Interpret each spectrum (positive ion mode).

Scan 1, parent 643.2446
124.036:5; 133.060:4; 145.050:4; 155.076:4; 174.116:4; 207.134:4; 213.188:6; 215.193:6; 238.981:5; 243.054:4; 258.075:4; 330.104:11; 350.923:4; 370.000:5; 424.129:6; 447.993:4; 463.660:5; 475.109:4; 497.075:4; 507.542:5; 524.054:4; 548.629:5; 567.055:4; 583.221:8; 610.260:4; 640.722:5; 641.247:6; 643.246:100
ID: Precursor loses C2H4O2 to 583.221. No formula scored well. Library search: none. It comes off at 119 s.

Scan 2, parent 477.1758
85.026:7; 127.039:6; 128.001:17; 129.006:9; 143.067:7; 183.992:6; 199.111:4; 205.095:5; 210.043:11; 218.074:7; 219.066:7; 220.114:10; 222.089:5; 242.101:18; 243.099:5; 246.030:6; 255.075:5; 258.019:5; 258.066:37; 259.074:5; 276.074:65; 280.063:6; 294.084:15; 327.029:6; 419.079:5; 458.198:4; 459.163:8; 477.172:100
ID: Precursor loses H2O to 459.163. Candidate ion formulas, none certain: C23H24F3N4O4+ (93% of fragment height). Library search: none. It comes off at 108 s.

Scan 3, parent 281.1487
91.057:6; 107.053:8; 118.087:5 <C5H12NO2+>; 128.107:10 <C7H14NO+>; 132.075:8; 136.030:8; 136.074:100 <C8H10NO+>; 154.100:9; 162.094:8; 163.101:6; 190.107:9 <C8H16NO4+ (C6H5N lost)>; 191.091:8; 199.083:7; 207.035:9; 221.089:9; 235.134:11; 251.089:6; 262.082:10; 262.146:7; 264.126:11; 264.160:7; 271.093:15; 281.149:23 <C14H21N2O4+ precursor>
ID: Likely formula C14H20N2O4 ([M+H]+, ion C14H21N2O4+). Class: Carboxylic acids and derivatives. It comes off at 120 s.
Ranked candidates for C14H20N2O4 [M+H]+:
  Tyrosyl-Valine, CC(C)C(NC(=O)C(N)Cc1ccc(O)cc1)C(=O)O 14%
  CCCC(NC(=O)C(N)Cc1ccc(O)cc1)C(=O)O (in silico) 4%
  CC(NC(=O)C(N)Cc1ccc(O)cc1)C(C)C(=O)O 4%
  other 78%

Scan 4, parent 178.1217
82.040:9; 83.085:7 <C6H11+ (C5H5NO lost)>; 91.055:7 <C7H7+ (C4H9NO lost)>; 117.053:11; 118.086:5; 119.050:36 <C8H7O+ (C3H9N lost)>; 133.100:5; 137.089:7; 141.092:9; 149.017:5; 152.030:6; 153.956:7; 178.121:100 <C11H16NO+ precursor>
ID: Tentative composition C11H16NO+. It comes off at 122 s.

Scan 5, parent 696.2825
128.006:6; 200.054:5 <C8H10NO5+>; 228.055:4; 236.079:7; 255.068:4; 258.066:43; 276.072:51; 294.087:4; 303.991:4; 315.836:4; 336.096:5; 347.081:4; 347.113:5; 365.083:4; 436.007:5; 454.119:5; 459.176:6; 463.175:4; 475.692:4; 477.174:100; 478.181:18 <C23H32N3O4S2+>; 479.165:4; 481.197:6; 509.034:5; 649.185:5; 694.325:4
ID: Tentative composition C30H46N7O8S2+. Another ion of the same compound would help confirm this. It comes off at 108 s.

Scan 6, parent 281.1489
83.091:12; 106.045:7; 113.022:6 <C5H5O3+>; 119.051:24; 121.097:8 <C4H13N2O2+>; 132.081:8 <C9H10N+>; 136.052:11 <C8H8O2+•>; 136.076:100 <C8H10NO+>; 137.011:14; 174.891:11; 178.018:8; 180.991:6; 181.072:8; 182.001:7; 191.970:12; 192.093:5; 195.992:10; 208.022:11; 218.080:6 <C12H12NO3+ (C2H9NO lost)>; 220.134:7; 220.991:7; 227.111:11; 231.111:7 <C13H15N2O2+ (CH6O2 lost)>; 235.104:11; 238.088:8; 245.052:7; 263.102:9; 281.145:42
ID: [M+H]+ of C14H20N2O4; a weak lead is Tyrosyl-Valine, CC(C)C(NC(=O)C(N)Cc1ccc(O)cc1)C(=O)O or something close to it. Class: Carboxylic acids and derivatives. It comes off at 122 s.

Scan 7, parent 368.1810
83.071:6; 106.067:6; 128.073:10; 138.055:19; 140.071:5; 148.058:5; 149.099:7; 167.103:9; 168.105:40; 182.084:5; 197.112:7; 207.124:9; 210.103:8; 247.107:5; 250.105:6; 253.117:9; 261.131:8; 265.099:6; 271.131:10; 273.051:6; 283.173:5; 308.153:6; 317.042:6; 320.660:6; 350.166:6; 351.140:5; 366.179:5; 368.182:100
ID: Low-mass fragments fit 140.071 C7H10NO2+. No formula scored well. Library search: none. It comes off at 121 s.

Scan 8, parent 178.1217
86.062:5; 91.056:11; 96.021:5; 104.068:4; 116.033:5; 119.049:39 <C8H7O+ (C3H9N lost)>; 135.927:4; 147.041:4; 150.010:5; 155.042:3; 178.122:100 <C11H16NO+ precursor>
ID: Tentative composition C11H16NO+. It comes off at 121 s.

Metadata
Species: Homo sapiens
Instrument: maXis
Study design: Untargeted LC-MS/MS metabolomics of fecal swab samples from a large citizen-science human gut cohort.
Material: feces
Extract: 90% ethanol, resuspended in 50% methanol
Clinical group: unhealthy (not otherwise specified)
Title: AmericanGut3K dataset
Keywords: Fecal
Repository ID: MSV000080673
